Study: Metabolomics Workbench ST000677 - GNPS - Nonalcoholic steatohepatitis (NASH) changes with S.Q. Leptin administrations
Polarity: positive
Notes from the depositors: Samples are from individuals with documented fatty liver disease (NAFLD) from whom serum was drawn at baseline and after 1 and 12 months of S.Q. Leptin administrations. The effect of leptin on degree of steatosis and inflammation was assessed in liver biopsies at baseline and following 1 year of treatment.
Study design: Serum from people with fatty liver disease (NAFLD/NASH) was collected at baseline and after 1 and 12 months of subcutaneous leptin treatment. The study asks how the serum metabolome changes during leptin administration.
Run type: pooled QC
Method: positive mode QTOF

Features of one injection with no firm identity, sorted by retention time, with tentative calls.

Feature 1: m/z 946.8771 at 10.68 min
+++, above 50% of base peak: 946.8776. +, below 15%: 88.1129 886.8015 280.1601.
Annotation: Tentative composition C60H116NO6+.

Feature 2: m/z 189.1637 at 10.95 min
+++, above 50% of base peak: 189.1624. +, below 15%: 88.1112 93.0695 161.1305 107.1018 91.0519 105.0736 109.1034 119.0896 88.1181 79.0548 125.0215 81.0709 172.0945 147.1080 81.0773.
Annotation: Tentative composition C14H21+.

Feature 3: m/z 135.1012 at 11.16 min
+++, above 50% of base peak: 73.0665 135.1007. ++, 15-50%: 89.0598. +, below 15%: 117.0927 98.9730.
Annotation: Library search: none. No formula scored well. Mass differences fit C2H6O to 89.0598. Small ions: 89.0598 C4H9O2+. Commonly read as 89.0598 (polyethylene glycol unit), though other structures fit.

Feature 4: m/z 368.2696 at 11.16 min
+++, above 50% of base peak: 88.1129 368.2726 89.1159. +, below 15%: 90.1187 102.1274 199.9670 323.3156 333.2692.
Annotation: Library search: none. No formula scored well. Small ions: 102.1274 C6H16N+, 88.1129 C5H14N+.

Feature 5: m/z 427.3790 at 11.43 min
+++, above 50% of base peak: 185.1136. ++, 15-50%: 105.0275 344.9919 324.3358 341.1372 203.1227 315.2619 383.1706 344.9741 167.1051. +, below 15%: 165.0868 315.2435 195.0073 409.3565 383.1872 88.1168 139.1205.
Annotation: Ion C26H51O4+, likely [M+H]+ of C26H50O4; structure open.

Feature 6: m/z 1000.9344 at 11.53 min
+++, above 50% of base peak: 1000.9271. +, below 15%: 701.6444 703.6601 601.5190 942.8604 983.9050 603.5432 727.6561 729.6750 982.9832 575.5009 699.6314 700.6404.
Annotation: Tentative composition C64H122NO6+.
Peak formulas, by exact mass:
  1000.9271 C64H122NO6+ (precursor)
  983.9050 C64H119O6+ (NH3 lost)
  942.8604 C61H114O6+•
  729.6750 C48H89O4+
  727.6561 C48H87O4+
  703.6601 C46H87O4+
  701.6444 C46H85O4+
  601.5190 C39H69O4+
  575.5009 C37H67O4+

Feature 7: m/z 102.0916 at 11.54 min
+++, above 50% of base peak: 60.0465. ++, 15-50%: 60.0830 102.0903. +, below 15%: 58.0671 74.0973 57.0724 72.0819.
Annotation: Tentative composition C5H12NO+.
